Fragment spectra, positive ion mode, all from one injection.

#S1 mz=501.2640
300.123	27
299.164	20
283.097	32	C6H15N6O7+
263.138	24	C14H19N2O3+
241.081	34
203.103	100
199.103	19	C4H15N4O5+
185.127	24	C9H17N2O2+
157.132	54
133.063	22	C9H9O+
Assignment: Likely formula C21H36N6O8 ([M+H]+, ion C21H37N6O8+). Likely class: Polypeptides. A better scan would help confirm this. (p = 0.87). Retention time: 1.3 min.

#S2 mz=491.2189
263.068	11
246.042	10	C9H12NO5S+
230.156	14
229.151	100
183.146	9
183.046	8
182.043	78	C8H8NO4+
171.076	24	C7H11N2O3+
164.034	8	C8H6NO3+
154.049	8	C7H8NO3+
Assignment: Likely formula C20H34N4O8S ([M+H]+, ion C20H35N4O8S+). (p = 0.98). Retention time: 1.5 min.

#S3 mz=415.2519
415.257	11	precursor
316.186	42	C14H26N3O5+ (C5H9NO lost)
298.173	10	C14H24N3O4+ (C5H11NO2 lost)
219.131	15	C9H19N2O4+ (C10H16N2O2 lost)
211.146	48	C16H19+
197.129	28	C10H17N2O2+
184.159	13
183.150	100
183.116	10	C14H15+
169.133	17	C9H17N2O+
Assignment: Likely formula C19H34N4O6 ([M+H]+, ion C19H35N4O6+). (p = 0.92). Retention time: 1.5 min.
Chance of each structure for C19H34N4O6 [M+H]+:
  CC(C)CC(NC(=O)C1CCCN1C(=O)C(N)C(C)C)C(=O)NC(CO)C(=O)O (in silico) 7%
  CCC(C)C(NC(=O)C1CCCN1C(=O)C(N)C(C)C)C(=O)NC(CO)C(=O)O (in silico) 5%
  something else 88%

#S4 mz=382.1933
339.147	11
240.081	5
235.142	12	C13H19N2O2+ (C5H9NO4 lost)
208.148	12
207.146	100
192.101	9	C11H14NO2+ (C7H14N2O4 lost)
179.156	5
164.108	29
136.076	10	C8H10NO+
108.080	6	C7H10N+
Assignment: Best ion formula, uncertain: C18H28N3O6+. (p = 0.69). Retention time: 1.6 min.

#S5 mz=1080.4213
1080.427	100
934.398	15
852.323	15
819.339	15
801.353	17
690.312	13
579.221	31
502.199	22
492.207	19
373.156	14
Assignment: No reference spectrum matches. No formula scored well. Retention time: 1.6 min.

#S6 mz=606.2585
475.200	17	C19H31N4O10+ (C5H9NO3 lost)
475.165	20
376.187	30
246.083	16
245.084	100
243.147	19	C15H19N2O+
231.096	39	C9H15N2O5+
217.087	97
203.106	65	C13H15O2+
199.084	18
Assignment: Likely formula C24H39N5O13 ([M+H]+, ion C24H40N5O13+). A better scan would help confirm this. (p = 0.92). Retention time: 1.7 min.

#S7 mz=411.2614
214.120	14
213.118	100	C5H17N4O5+ (C15H18 lost)
199.142	3
171.186	3
171.148	10	C9H19N2O+
116.060	15
Assignment: Likely CC(C)C(N)C(=O)NC(C(=O)N1CCCC1C(=O)N1CCCC1C(=O)O)C(C)C or a close isomer (C20H34N4O5, [M+H]+). (p = 0.76). Retention time: 1.7 min.
Chance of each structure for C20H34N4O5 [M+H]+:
  CC(C)C(N)C(=O)NC(C(=O)N1CCCC1C(=O)N1CCCC1C(=O)O)C(C)C 76%
  something else 24%

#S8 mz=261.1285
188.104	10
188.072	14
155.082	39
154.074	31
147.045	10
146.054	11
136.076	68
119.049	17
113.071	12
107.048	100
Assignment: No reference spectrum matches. No formula scored well. Small ions: 113.071 C5H9N2O+. Retention time: 1.8 min.

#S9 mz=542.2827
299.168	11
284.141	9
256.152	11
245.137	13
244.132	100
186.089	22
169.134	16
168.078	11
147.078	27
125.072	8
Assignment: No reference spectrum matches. Tentative formulas, best first: C29H40N3O7+, score 0.09. Retention time: 1.9 min.

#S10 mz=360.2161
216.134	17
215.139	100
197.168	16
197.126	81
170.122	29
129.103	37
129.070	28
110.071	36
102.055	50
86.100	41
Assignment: Best ion formula, uncertain: C21H30NO4+. Much of the strong signal is not assigned to this ion. Retention time: 1.9 min.

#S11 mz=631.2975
431.223	16
431.189	19
345.189	22
344.175	100
229.125	28
227.105	67	C15H15O2+
201.103	19	C12H13N2O+
201.093	19
199.118	36	C8H15N4O2+
185.094	19
Assignment: Likely formula C26H42N6O12 ([M+H]+, ion C26H43N6O12+). A better scan would help confirm this. (p = 0.80). Retention time: 1.9 min.

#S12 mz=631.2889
431.215	21
345.184	35
344.191	100
314.143	18
286.143	18	C17H20NO3+
229.123	25
228.118	24	C6H18N3O6+
227.106	90	C15H15O2+
199.111	52	C14H15O+
185.092	27	C8H13N2O3+
Assignment: Likely formula C26H42N6O12 ([M+H]+, ion C26H43N6O12+). A better scan would help confirm this. (p = 0.83). Retention time: 1.9 min.

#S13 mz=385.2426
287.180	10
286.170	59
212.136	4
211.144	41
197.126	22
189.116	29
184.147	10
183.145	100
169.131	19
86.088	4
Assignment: Ion formula C18H33N4O5+; adduct and structure open. A better scan would help confirm this. Retention time: 2.1 min.

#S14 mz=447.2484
229.118	42	C10H17N2O4+
219.135	68	C9H19N2O4+
201.122	100	C9H17N2O3+
183.116	23	C14H15+
173.134	29
171.077	22	C7H11N2O3+
147.081	18	C10H11O+
132.104	27
130.050	32	C5H8NO3+
102.055	42	C4H8NO2+
Assignment: Best ion formula, uncertain: C24H35N2O6+. (p = 0.60). Retention time: 2.2 min.

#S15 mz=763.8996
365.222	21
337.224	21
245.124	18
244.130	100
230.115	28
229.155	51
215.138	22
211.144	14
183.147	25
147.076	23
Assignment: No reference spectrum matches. No formula scored well. Retention time: 5.1 min.

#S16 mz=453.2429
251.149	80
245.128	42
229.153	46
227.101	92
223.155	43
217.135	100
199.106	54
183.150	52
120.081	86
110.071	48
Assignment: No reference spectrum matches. No formula scored well. Small ions: 120.081 C8H10N+. Retention time: 5.1 min.

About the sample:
Source: Staphylococcus aureus
MS platform: impact
Sample: medium: CA-MHB; method: positive polarity, MS2; time: 3.0 h; strain: TCH1516
Dataset: U01 Untargeted tandem-MS-based metabolomics of multiple Staphylococcus aureus strains
Keywords: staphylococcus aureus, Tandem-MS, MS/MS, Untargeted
